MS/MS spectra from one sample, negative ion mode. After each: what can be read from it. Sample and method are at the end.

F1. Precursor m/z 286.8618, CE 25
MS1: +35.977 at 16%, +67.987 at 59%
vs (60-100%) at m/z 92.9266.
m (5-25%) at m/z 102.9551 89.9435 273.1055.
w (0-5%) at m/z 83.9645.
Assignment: Reads as inorganic or metal-containing ion. RT 19.4 min.

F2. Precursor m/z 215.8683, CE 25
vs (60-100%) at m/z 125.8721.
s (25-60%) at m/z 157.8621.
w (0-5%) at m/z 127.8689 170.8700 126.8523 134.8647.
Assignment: Reads as inorganic or metal-containing ion. RT 19.4 min.

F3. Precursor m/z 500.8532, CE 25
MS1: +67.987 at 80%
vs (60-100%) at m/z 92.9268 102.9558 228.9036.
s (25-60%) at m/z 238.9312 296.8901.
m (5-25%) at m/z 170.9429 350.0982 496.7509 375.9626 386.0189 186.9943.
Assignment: Reads as inorganic or metal-containing ion. RT 19.4 min.

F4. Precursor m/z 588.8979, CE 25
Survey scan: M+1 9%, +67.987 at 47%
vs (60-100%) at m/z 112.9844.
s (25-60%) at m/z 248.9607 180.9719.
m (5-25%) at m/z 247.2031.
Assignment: Reads as inorganic or metal-containing ion. RT 19.4 min.

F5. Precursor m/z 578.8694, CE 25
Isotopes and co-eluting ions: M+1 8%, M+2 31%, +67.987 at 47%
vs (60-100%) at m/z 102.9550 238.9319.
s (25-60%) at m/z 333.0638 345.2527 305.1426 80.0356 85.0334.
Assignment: Reads as inorganic or metal-containing ion. A better scan would help confirm this. RT 19.4 min.

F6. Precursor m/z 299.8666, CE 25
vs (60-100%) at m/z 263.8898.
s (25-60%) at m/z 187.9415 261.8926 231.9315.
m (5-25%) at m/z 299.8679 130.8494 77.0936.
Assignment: Reads as inorganic or metal-containing ion. RT 19.5 min.

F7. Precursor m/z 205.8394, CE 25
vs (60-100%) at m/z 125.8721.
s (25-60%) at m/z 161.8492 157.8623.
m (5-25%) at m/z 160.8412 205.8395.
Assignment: Reads as inorganic or metal-containing ion. RT 19.5 min.

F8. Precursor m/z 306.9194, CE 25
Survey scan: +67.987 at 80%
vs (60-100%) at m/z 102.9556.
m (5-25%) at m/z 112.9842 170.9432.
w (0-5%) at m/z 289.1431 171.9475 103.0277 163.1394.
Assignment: Reads as inorganic or metal-containing ion. RT 19.4 min.

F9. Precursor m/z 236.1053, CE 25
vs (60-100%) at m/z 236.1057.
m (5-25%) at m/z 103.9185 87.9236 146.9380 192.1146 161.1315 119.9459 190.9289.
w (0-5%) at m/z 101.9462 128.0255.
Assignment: Reads as inorganic or metal-containing ion. The spectrum may be mixed. RT 19.4 min.

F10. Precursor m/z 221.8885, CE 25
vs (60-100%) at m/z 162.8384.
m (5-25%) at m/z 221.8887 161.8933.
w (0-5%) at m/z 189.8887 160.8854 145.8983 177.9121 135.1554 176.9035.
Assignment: Reads as inorganic or metal-containing ion. RT 19.4 min.

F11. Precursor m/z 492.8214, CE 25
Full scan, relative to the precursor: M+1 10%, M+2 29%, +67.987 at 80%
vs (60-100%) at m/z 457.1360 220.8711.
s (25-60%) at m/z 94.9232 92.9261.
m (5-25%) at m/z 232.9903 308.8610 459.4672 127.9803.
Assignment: Reads as inorganic or metal-containing ion. RT 19.5 min.

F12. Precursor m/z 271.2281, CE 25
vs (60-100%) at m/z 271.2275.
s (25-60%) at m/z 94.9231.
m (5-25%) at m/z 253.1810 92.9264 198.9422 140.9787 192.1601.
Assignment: Tentative composition C16H31O3-. A better scan would help confirm this. The spectrum may be mixed. RT 19.5 min.

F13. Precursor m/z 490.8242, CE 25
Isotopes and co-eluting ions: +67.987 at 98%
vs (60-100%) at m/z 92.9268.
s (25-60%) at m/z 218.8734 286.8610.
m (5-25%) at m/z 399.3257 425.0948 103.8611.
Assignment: Reads as inorganic or metal-containing ion. A better scan would help confirm this. RT 19.5 min.

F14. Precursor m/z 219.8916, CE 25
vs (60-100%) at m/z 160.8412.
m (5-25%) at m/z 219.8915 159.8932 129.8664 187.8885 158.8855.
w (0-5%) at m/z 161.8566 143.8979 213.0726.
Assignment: Reads as inorganic or metal-containing ion. RT 19.4 min.

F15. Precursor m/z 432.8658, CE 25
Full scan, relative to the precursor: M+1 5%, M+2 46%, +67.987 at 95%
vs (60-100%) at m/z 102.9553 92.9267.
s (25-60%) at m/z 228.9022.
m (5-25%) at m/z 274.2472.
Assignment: Reads as inorganic or metal-containing ion. RT 19.4 min.

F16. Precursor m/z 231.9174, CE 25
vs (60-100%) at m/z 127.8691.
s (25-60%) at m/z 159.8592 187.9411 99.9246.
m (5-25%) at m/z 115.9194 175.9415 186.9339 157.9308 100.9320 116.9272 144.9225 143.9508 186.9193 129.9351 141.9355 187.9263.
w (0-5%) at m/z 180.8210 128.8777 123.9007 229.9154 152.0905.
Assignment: Reads as inorganic or metal-containing ion. The spectrum may be mixed. RT 19.4 min.

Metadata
Species: Homo sapiens
Acquired on: Thermo Q Exactive Orbitrap
Sample metadata: blank or medium control
Genotype: control shRNA (shNC)
Method: negative ion mode
Medium: DMEM with 10% fetal bovine serum
Extract: methanol-chloroform lipid extraction
Strain: RCC4
Material: renal cancer cells
Title: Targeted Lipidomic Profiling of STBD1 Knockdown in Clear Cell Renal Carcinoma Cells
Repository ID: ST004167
